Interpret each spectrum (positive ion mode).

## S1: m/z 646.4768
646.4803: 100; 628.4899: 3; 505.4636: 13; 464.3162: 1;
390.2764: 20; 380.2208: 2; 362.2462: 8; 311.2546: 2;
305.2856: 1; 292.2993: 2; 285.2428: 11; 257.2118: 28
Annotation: Tentatively the lipid PE O-30:2 (C35H68NO7P, [M+H]+). (p = 0.53). Elutes at 354 s.
Peak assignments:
- 646.4803: precursor
- 505.4636: C33H61O3+ (C2H8NO4P lost)
- 464.3162: C23H47NO6P+ (C12H22O lost)
- 390.2764: C20H41NO4P+
- 380.2208: C17H35NO6P+
- 362.2462: C18H37NO4P+
- 305.2856: C21H37O+
- 292.2993: C20H38N+
- 285.2428: C17H33O3+
- 257.2118: C15H29O3+

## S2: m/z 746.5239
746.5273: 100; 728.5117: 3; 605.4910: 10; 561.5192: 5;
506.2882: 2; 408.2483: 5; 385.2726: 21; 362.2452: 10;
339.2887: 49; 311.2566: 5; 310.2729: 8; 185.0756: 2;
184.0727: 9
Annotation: Tentatively the lipid PS O-34:2 (C40H76NO9P, [M+H]+). (p = 0.56). Elutes at 360 s.
Peak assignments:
- 746.5273: precursor
- 605.4910: C34H70O6P+ (C6H7NO3 lost)
- 506.2882: C24H45NO8P+
- 408.2483: C19H39NO6P+
- 339.2887: C21H39O3+
- 311.2566: C19H35O3+
- 310.2729: C19H36NO2+
- 184.0727: C5H15NO4P+

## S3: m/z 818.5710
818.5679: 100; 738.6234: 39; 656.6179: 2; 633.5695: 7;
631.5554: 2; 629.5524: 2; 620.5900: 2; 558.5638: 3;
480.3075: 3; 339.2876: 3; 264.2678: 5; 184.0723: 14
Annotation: Ion formula probably C47H81NO8P+. A better scan would help confirm this. Elutes at 361 s.

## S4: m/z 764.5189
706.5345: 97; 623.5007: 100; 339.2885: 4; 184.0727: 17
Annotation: Composition C43H75NO8P+; not identified further. Elutes at 363 s.

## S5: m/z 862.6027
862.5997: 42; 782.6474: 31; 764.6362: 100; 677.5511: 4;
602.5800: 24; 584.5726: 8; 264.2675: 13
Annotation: Composition C46H88NO11S+; not identified further. Elutes at 363 s.

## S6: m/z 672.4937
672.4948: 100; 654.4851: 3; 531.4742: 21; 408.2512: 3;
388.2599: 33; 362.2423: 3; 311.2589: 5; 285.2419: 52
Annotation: Tentatively the lipid PE O-32:3 (C37H70NO7P, [M+H]+). (p = 0.66). Elutes at 364 s.
Peak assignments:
- 672.4948: precursor
- 654.4851: C37H69NO6P+ (H2O lost)
- 531.4742: C35H63O3+ (C2H8NO4P lost)
- 408.2512: C19H39NO6P+
- 388.2599: C20H39NO4P+
- 311.2589: C19H35O3+
- 285.2419: C17H33O3+

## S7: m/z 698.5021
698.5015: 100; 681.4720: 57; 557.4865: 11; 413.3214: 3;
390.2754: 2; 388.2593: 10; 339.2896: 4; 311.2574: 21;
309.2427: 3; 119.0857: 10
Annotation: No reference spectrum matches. Formula: undetermined. Precursor loses C2H8NO4P to 557.4865. Small ions: 119.0857 C9H11+. Elutes at 365 s.

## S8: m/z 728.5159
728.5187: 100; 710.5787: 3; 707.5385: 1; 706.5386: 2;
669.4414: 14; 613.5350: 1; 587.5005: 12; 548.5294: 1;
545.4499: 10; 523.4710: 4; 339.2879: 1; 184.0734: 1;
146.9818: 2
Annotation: Ion formula probably C38H76NNaO8P+. Class: Glycerophospholipids. (p = 0.75). Elutes at 368 s.
Peak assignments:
- 728.5187: precursor
- 613.5350: C37H74O4P+ (CH2NNaO4 lost)
- 587.5005: C36H68NaO4+ (C2H8NO4P lost)
- 146.9818: C2H5NaO4P+

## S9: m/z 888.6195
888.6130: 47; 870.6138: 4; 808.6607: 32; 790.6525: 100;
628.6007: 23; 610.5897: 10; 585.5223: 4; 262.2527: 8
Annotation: Tentatively the lipid SHexCer 42:3;O2 (C48H89NO11S, [M+H]+). (p = 0.99). Elutes at 376 s.
Peak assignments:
- 888.6130: precursor
- 870.6138: C48H88NO10S+ (H2O lost)
- 808.6607: C48H90NO8+ (SO3 lost)
- 790.6525: C48H88NO7+ (H2O4S lost)
- 628.6007: C42H78NO2+
- 610.5897: C42H76NO+
- 585.5223: C39H69O3+
- 262.2527: C18H32N+

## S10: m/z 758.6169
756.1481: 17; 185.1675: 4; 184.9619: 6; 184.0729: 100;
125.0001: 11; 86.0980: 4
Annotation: Ion C42H85N3O6P+, likely [M+NH4]+ of C42H81N2O6P; structure open. (p = 0.81). Elutes at 377 s.
Peak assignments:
- 184.0729: C5H15NO4P+
- 125.0001: C2H6O4P+

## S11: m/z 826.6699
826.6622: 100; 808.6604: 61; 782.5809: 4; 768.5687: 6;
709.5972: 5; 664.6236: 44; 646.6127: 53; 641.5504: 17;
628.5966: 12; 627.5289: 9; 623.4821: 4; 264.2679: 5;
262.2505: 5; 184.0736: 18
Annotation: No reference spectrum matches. Formula: undetermined. Precursor loses H2O to 808.6604, C6H10O5 to 664.6236, C6H12O6 to 646.6127. Elutes at 378 s.

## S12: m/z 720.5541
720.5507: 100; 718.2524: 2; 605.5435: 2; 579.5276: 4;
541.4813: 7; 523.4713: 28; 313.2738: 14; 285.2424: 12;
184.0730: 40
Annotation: Ion formula probably C39H79NO8P+. A better scan would help confirm this. (p = 0.84). Elutes at 380 s.
Peak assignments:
- 720.5507: precursor
- 541.4813: C33H65O5+ (C6H14NO3P lost)
- 523.4713: C33H63O4+ (C6H16NO4P lost)
- 313.2738: C19H37O3+
- 285.2424: C17H33O3+
- 184.0730: C5H15NO4P+

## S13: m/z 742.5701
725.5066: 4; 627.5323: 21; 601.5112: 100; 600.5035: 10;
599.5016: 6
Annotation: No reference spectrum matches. Ranked ion formulas (unconfirmed): C42H81NO7P+ (score 0.55, explains 88%). Top candidate: [M+H]+ of C42H80NO7P. Assuming C42H81NO7P+: fragment formulas: 627.5323 C41H71O4+, 599.5016 C39H67O4+. Elutes at 381 s.

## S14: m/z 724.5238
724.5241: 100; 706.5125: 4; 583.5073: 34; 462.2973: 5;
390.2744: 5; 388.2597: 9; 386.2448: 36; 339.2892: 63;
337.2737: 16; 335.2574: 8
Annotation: Tentatively the lipid PE O-36:5 (C41H74NO7P, [M+H]+). (p = 0.64). Elutes at 387 s.
Peak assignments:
- 724.5241: precursor
- 706.5125: C41H73NO6P+ (H2O lost)
- 583.5073: C39H67O3+ (C2H8NO4P lost)
- 462.2973: C23H45NO6P+
- 390.2744: C20H41NO4P+
- 388.2597: C20H39NO4P+
- 386.2448: C20H37NO4P+
- 339.2892: C21H39O3+
- 337.2737: C21H37O3+
- 335.2574: C21H35O3+

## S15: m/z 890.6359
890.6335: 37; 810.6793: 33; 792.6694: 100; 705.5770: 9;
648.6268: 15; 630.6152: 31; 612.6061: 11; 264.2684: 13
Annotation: Tentatively the lipid SHexCer 42:2;O2 (C48H91NO11S, [M+H]+). (p = 0.64). Elutes at 389 s.
Peak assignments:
- 890.6335: precursor
- 810.6793: C48H92NO8+ (SO3 lost)
- 792.6694: C48H90NO7+ (H2O4S lost)
- 705.5770: C47H77O4+ (CH15NO7S lost)
- 648.6268: C42H82NO3+
- 630.6152: C42H80NO2+
- 612.6061: C42H78NO+
- 264.2684: C18H34N+

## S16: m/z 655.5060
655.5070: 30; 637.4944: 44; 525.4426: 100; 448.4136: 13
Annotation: Ion formula probably C37H71N2O5S+. (p = 0.53). Elutes at 390 s.
Peak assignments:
- 655.5070: precursor
- 637.4944: C37H69N2O4S+ (H2O lost)
- 448.4136: C29H54NO2+

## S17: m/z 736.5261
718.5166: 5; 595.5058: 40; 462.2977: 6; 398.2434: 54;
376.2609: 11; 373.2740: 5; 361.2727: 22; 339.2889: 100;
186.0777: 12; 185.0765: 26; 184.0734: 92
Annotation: Ion formula probably C42H75NO7P+. Class: Glycerophospholipids. (p = 0.78). Elutes at 390 s.
Peak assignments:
- 718.5166: C42H73NO6P+ (H2O lost)
- 462.2977: C23H45NO6P+
- 398.2434: C21H37NO4P+
- 373.2740: C24H37O3+
- 361.2727: C23H37O3+
- 339.2889: C21H39O3+
- 184.0734: C5H15NO4P+

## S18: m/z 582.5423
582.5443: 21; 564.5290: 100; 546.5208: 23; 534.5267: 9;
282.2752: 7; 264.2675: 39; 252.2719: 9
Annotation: Ion formula probably C36H72NO4+. This ion alone may not settle the call. Elutes at 392 s.

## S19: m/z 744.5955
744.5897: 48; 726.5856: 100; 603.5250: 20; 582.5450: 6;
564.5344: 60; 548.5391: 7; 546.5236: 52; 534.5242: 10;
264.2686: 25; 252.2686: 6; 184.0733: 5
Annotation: Tentatively the lipid HexCer 36:1;O3 (C42H81NO9, [M+H]+). (p = 0.54). Elutes at 393 s.
Peak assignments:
- 744.5897: precursor
- 726.5856: C42H80NO8+ (H2O lost)
- 582.5450: C36H72NO4+ (C6H10O5 lost)
- 564.5344: C36H70NO3+ (C6H12O6 lost)
- 548.5391: C36H70NO2+ (C6H12O7 lost)
- 546.5236: C36H68NO2+ (C6H14O7 lost)
- 534.5242: C35H68NO2+
- 264.2686: C18H34N+
- 252.2686: C17H34N+

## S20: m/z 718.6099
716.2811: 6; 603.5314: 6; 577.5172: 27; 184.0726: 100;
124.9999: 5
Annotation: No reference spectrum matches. Ranked ion formulas (unconfirmed): C41H85NO6P+ (score 0.36, explains 90%). Elutes at 396 s.

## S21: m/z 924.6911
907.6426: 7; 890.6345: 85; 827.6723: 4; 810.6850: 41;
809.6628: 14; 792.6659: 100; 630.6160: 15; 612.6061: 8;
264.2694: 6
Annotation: Ion formula probably C48H98N3O11S+. This ion alone may not settle the call. (p = 0.82). Elutes at 399 s.
Peak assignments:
- 827.6723: C47H91N2O9+ (CH7NO2S lost)
- 612.6061: C37H78N3O3+
- 264.2694: C18H34N+

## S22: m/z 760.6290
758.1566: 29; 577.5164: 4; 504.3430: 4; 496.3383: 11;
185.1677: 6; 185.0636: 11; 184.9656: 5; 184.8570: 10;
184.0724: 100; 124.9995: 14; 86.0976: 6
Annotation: Ion C42H87N3O6P+, likely [M+NH4]+ of C42H83N2O6P; structure open. (p = 0.82). Elutes at 401 s.
Peak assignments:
- 504.3430: C26H51NO6P+
- 124.9995: C2H6O4P+

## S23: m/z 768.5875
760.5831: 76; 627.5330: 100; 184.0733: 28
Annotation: Ion C44H83NO7P+, likely [M+H]+ of C44H82NO7P; structure open. (p = 0.74). Elutes at 404 s.
Peak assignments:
- 627.5330: C41H71O4+ (C3H12NO3P lost)
- 184.0733: C5H15NO4P+

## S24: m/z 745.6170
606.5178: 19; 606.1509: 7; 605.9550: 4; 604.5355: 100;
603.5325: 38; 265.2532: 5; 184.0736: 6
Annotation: Tentatively the lipid PE-Cer 40:1;O2 (C42H85N2O6P, [M+H]+). (p = 0.56). Elutes at 415 s.
Peak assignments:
- 606.5178: C34H73NO5P+ (C8H13NO lost)
- 265.2532: C18H33O+
- 184.0736: C5H15NO4P+

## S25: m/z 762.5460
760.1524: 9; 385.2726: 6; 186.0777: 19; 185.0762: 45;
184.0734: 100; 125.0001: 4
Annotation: Ion formula probably C44H77NO7P+. Class: Glycerophospholipids. (p = 0.78). Elutes at 415 s.
Peak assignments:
- 184.0734: C5H15NO4P+
- 125.0001: C2H6O4P+

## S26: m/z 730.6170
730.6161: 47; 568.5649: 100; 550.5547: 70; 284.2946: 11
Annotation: Probably HexCer 36:0;O2, C42H83NO8, as [M+H]+. (p = 0.81). Elutes at 418 s.
Peak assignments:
- 730.6161: precursor
- 568.5649: C36H74NO3+ (C6H10O5 lost)
- 550.5547: C36H72NO2+ (C6H12O6 lost)
- 284.2946: C18H38NO+

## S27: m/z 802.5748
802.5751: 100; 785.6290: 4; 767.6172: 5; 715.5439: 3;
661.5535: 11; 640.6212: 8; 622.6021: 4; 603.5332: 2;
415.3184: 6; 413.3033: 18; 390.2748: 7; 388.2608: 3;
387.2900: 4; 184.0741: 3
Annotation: Ion formula probably C47H81NO7P+. (p = 0.81). Elutes at 419 s.
Peak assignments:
- 802.5751: precursor
- 715.5439: C44H76O5P+ (C3H5NO2 lost)
- 622.6021: C44H78O+•
- 603.5332: C39H71O4+ (C8H10NO3P lost)
- 415.3184: C27H43O3+
- 390.2748: C20H41NO4P+
- 387.2900: C25H39O3+
- 184.0741: C5H15NO4P+

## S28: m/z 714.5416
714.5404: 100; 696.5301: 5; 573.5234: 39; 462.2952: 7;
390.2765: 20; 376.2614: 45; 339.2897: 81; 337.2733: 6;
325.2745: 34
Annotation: Ion formula probably C40H77NO7P+. Elutes at 421 s.
Peak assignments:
- 714.5404: precursor
- 696.5301: C40H75NO6P+ (H2O lost)
- 573.5234: C38H69O3+ (C2H8NO4P lost)
- 462.2952: C23H45NO6P+
- 339.2897: C21H39O3+
- 337.2733: C21H37O3+
- 325.2745: C20H37O3+

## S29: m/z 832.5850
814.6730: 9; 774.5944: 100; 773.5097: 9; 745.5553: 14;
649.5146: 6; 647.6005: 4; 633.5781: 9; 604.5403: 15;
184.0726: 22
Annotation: Ion formula probably C46H84NNaO8P+. A better scan would help confirm this. Elutes at 422 s.

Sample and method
Source: Mus musculus
Study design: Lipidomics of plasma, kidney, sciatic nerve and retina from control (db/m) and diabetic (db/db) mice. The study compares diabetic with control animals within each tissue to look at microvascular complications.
Sample: health: control; material: sciatic nerve; enos background: +/+; genotype: db/m
Data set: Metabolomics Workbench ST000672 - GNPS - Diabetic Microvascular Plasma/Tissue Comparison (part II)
